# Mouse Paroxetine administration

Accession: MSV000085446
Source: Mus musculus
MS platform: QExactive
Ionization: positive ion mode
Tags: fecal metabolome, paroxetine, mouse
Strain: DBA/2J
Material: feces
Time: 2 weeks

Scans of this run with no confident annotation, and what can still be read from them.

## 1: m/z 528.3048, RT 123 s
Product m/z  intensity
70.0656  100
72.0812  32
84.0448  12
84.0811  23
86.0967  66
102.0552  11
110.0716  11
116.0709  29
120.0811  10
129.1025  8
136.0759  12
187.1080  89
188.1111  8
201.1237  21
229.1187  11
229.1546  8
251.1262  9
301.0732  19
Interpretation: Best ion formula, uncertain: C24H42N5O8+.
Peak assignments: 70.0656 = C4H8N+ | 72.0812 = C4H10N+ | 84.0448 = C4H6NO+ | 84.0811 = C5H10N+ | 86.0967 = C5H12N+ | 102.0552 = C4H8NO2+ | 110.0716 = C5H8N3+ | 116.0709 = C5H10NO2+ | 120.0811 = C8H10N+ | 129.1025 = C6H13N2O+ | 136.0759 = C8H10NO+ | 187.1080 = C8H15N2O3+ | 201.1237 = C9H17N2O3+ | 229.1187 = C10H17N2O4+ | 229.1546 = C11H21N2O3+

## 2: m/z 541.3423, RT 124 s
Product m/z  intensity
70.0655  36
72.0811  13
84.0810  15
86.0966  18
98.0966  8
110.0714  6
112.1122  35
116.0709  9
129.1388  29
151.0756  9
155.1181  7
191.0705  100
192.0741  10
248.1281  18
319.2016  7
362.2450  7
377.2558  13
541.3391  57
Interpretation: Ion C30H45N4O5+, likely [M+H]+ of C30H44N4O5; structure open.
Peak assignments: 70.0655 = C4H8N+ | 72.0811 = C4H10N+ | 84.0810 = C5H10N+ | 86.0966 = C5H12N+ | 98.0966 = C6H12N+ | 110.0714 = C5H8N3+ | 112.1122 = C7H14N+ | 116.0709 = C5H10NO2+ | 129.1388 = C7H17N2+ | 151.0756 = C9H11O2+ | 155.1181 = C8H15N2O+ | 191.0705 = C11H11O3+ | 248.1281 = C14H18NO3+ | 319.2016 = C18H27N2O3+ | 362.2450 = C20H32N3O3+ | 377.2558 = C20H33N4O3+ | 541.3391 = precursor

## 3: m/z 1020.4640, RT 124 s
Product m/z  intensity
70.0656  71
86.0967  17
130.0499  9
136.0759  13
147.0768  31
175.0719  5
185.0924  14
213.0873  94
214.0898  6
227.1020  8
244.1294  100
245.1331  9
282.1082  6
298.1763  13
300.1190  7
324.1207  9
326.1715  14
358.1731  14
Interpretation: Small ions: 147.0768 C5H11N2O3+, 130.0499 C5H8NO3+, 86.0967 C5H12N+, 70.0656 C4H8N+. Often a marker: 86.0967 (leucine or isoleucine immonium), 70.0656 (proline immonium); isomers are possible. No confident formula. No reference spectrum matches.

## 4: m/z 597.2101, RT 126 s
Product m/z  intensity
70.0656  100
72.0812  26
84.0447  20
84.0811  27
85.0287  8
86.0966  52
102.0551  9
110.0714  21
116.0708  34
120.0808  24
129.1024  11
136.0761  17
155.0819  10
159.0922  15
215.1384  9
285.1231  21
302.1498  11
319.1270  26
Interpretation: Small ions: 159.0922 C10H11N2+, 136.0761 C8H10NO+, 120.0808 C8H10N+, 116.0708 C5H10NO2+, 102.0551 C4H8NO2+, 86.0966 C5H12N+, 85.0287 C4H5O2+, 84.0811 C5H10N+, 84.0447 C4H6NO+, 72.0812 C4H10N+, 70.0656 C4H8N+. Often a marker: 159.0922 (tryptophan immonium), 136.0761 (tyrosine immonium), 120.0808 (phenylalanine immonium); isomers are possible. No confident formula. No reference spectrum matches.

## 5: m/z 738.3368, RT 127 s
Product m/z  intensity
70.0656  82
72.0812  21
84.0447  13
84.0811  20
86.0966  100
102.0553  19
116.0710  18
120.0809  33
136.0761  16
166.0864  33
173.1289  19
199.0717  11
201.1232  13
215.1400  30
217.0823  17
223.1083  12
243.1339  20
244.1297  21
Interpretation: Small ions: 136.0761 C8H10NO+, 120.0809 C8H10N+, 116.0710 C5H10NO2+, 102.0553 C4H8NO2+, 86.0966 C5H12N+, 84.0811 C5H10N+, 84.0447 C4H6NO+, 72.0812 C4H10N+, 70.0656 C4H8N+. Often a marker: 136.0761 (tyrosine immonium), 120.0809 (phenylalanine immonium), 86.0966 (leucine or isoleucine immonium); isomers are possible. No confident formula. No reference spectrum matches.

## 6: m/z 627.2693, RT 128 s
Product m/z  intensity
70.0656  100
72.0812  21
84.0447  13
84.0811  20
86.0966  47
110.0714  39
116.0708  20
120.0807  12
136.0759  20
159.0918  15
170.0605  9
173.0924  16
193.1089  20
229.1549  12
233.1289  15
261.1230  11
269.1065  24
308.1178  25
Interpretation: Small ions: 159.0918 C10H11N2+, 120.0807 C8H10N+, 116.0708 C5H10NO2+, 86.0966 C5H12N+, 84.0811 C5H10N+, 84.0447 C4H6NO+, 72.0812 C4H10N+, 70.0656 C4H8N+. Often a marker: 86.0966 (leucine or isoleucine immonium), 84.0811 (lysine or pipecolate immonium), 70.0656 (proline immonium); isomers are possible. No confident formula. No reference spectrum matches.

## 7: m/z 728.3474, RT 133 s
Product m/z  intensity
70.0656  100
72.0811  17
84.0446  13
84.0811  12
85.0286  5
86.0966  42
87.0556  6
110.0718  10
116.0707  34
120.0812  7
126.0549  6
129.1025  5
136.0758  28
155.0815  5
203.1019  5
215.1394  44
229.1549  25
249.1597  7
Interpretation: Small ions: 120.0812 C8H10N+, 116.0707 C5H10NO2+, 87.0556 C3H7N2O+, 86.0966 C5H12N+, 85.0286 C4H5O2+, 84.0811 C5H10N+, 84.0446 C4H6NO+, 72.0811 C4H10N+, 70.0656 C4H8N+. Often a marker: 86.0966 (leucine or isoleucine immonium), 70.0656 (proline immonium); isomers are possible. No confident formula. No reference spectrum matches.

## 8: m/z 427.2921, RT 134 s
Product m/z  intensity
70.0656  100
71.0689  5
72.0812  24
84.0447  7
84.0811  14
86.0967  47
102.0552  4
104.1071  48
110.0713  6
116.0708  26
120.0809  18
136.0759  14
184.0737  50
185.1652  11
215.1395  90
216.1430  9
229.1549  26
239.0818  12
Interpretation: Small ions: 120.0809 C8H10N+, 116.0708 C5H10NO2+, 110.0713 C5H8N3+, 104.1071 C5H14NO+, 86.0967 C5H12N+, 84.0811 C5H10N+, 84.0447 C4H6NO+, 72.0812 C4H10N+, 70.0656 C4H8N+. Often a marker: 120.0809 (phenylalanine immonium), 104.1071 (choline), 70.0656 (proline immonium); isomers are possible. No confident formula. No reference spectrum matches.

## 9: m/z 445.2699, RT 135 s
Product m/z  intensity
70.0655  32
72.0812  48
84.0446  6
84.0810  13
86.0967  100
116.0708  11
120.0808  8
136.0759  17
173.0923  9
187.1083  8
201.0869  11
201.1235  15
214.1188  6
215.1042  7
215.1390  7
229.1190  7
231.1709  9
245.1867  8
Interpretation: Small ions: 173.0923 C7H13N2O3+, 120.0808 C8H10N+, 116.0708 C5H10NO2+, 86.0967 C5H12N+, 84.0810 C5H10N+, 84.0446 C4H6NO+, 72.0812 C4H10N+, 70.0655 C4H8N+. Often a marker: 86.0967 (leucine or isoleucine immonium), 70.0655 (proline immonium); isomers are possible. Candidate ion formulas, none certain: C25H37N2O5+ (93% of fragment height). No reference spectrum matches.

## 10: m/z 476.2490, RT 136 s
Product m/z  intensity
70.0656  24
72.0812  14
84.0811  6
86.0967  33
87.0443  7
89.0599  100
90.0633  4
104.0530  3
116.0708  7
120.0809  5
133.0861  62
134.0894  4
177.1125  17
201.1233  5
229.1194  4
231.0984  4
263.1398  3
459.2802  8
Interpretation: Best ion formula, uncertain: C23H34N5O6+. The call may need more than this one scan.
Peak assignments: 70.0656 = C4H8N+ | 72.0812 = C4H10N+ | 84.0811 = C5H10N+ | 86.0967 = C5H12N+ | 87.0443 = C4H7O2+ | 116.0708 = C5H10NO2+ | 120.0809 = C8H10N+ | 201.1233 = C9H17N2O3+

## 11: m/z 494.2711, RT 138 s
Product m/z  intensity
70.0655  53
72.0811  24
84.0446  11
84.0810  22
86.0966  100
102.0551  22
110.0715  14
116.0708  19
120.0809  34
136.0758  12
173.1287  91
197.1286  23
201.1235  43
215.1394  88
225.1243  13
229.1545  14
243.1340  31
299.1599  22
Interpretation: Best ion formula, uncertain: C21H40N3O10+.
Peak assignments: 70.0655 = C4H8N+ | 72.0811 = C4H10N+ | 84.0446 = C4H6NO+ | 84.0810 = C5H10N+ | 86.0966 = C5H12N+ | 102.0551 = C4H8NO2+ | 110.0715 = C5H8N3+ | 116.0708 = C5H10NO2+ | 120.0809 = C8H10N+ | 136.0758 = C8H10NO+ | 173.1287 = C8H17N2O2+ | 197.1286 = C10H17N2O2+ | 201.1235 = C9H17N2O3+ | 215.1394 = C10H19N2O3+ | 225.1243 = C11H17N2O3+ | 229.1545 = C11H21N2O3+ | 243.1340 = C11H19N2O4+ | 299.1599 = C14H23N2O5+

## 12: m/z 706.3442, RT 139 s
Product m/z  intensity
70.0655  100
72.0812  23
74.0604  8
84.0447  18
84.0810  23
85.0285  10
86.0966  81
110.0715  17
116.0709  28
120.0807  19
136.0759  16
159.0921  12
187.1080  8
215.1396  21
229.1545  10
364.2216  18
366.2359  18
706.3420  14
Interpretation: Small ions: 159.0921 C10H11N2+, 120.0807 C8H10N+, 116.0709 C5H10NO2+, 86.0966 C5H12N+, 85.0285 C4H5O2+, 84.0810 C5H10N+, 84.0447 C4H6NO+, 74.0604 C3H8NO+, 72.0812 C4H10N+, 70.0655 C4H8N+. Often a marker: 120.0807 (phenylalanine immonium), 86.0966 (leucine or isoleucine immonium), 84.0810 (lysine or pipecolate immonium); isomers are possible. No confident formula. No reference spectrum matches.

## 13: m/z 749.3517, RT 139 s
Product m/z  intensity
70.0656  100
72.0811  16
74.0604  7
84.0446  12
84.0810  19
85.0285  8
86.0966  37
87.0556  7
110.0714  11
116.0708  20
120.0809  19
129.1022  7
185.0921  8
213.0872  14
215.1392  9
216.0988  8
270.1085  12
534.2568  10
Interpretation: Small ions: 120.0809 C8H10N+, 116.0708 C5H10NO2+, 87.0556 C3H7N2O+, 86.0966 C5H12N+, 85.0285 C4H5O2+, 84.0810 C5H10N+, 84.0446 C4H6NO+, 74.0604 C3H8NO+, 72.0811 C4H10N+, 70.0656 C4H8N+. Often a marker: 120.0809 (phenylalanine immonium), 86.0966 (leucine or isoleucine immonium), 84.0810 (lysine or pipecolate immonium); isomers are possible. No confident formula. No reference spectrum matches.

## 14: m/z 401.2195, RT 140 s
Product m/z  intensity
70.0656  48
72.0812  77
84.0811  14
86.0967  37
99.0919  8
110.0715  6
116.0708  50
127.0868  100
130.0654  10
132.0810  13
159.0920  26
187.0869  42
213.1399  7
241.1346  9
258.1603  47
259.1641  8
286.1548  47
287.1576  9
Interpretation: [M+H]+ of C21H28N4O4; a weak lead is CC(C)C(N)C(=O)NC(Cc1c[nH]c2ccccc12)C(=O)N1CCCC1C(=O)O or something close to it. Likely class: Carboxylic acids and derivatives.
Chance of each structure for C21H28N4O4 [M+H]+: CC(C)C(N)C(=O)NC(Cc1c[nH]c2ccccc12)C(=O)N1CCCC1C(=O)O (14%) | other (86%)
Peak assignments: 70.0656 = C4H8N+ | 72.0812 = C4H10N+ | 84.0811 = C5H10N+ | 86.0967 = C5H12N+ | 99.0919 = C5H11N2+ | 110.0715 = C5H8N3+ | 116.0708 = C5H10NO2+ | 127.0868 = C6H11N2O+ | 130.0654 = C9H8N+ | 132.0810 = C9H10N+ | 159.0920 = C10H11N2+ | 187.0869 = C11H11N2O+ | 213.1399 = C14H17N2+ | 241.1346 = C15H17N2O+ | 258.1603 = C15H20N3O+ | 286.1548 = C16H20N3O2+

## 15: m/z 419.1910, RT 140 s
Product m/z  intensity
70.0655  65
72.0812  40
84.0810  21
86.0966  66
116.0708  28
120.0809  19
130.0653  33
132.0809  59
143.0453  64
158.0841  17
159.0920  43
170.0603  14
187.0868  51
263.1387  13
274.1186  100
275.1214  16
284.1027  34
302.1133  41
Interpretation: [M+H]+ of C20H26N4O6; a weak lead is CC(C)C(NC(=O)C(Cc1c[nH]c2ccccc12)NC(=O)C(N)CC(=O)O)C(=O)O or something close to it. Likely class: Polypeptides.
Chance of each structure for C20H26N4O6 [M+H]+: CC(C)C(NC(=O)C(Cc1c[nH]c2ccccc12)NC(=O)C(N)CC(=O)O)C(=O)O (59%) | other (41%)
Peak assignments: 70.0655 = C4H8N+ | 72.0812 = C4H10N+ | 84.0810 = C5H10N+ | 86.0966 = C5H12N+ | 116.0708 = C5H10NO2+ | 120.0809 = C8H10N+ | 130.0653 = C9H8N+ | 132.0809 = C9H10N+ | 143.0453 = C5H7N2O3+ | 158.0841 = C10H10N2+• | 159.0920 = C10H11N2+ | 170.0603 = C11H8NO+ | 187.0868 = C11H11N2O+ | 263.1387 = C14H19N2O3+ | 274.1186 = C14H16N3O3+ | 284.1027 = C15H14N3O3+ | 302.1133 = C15H16N3O4+
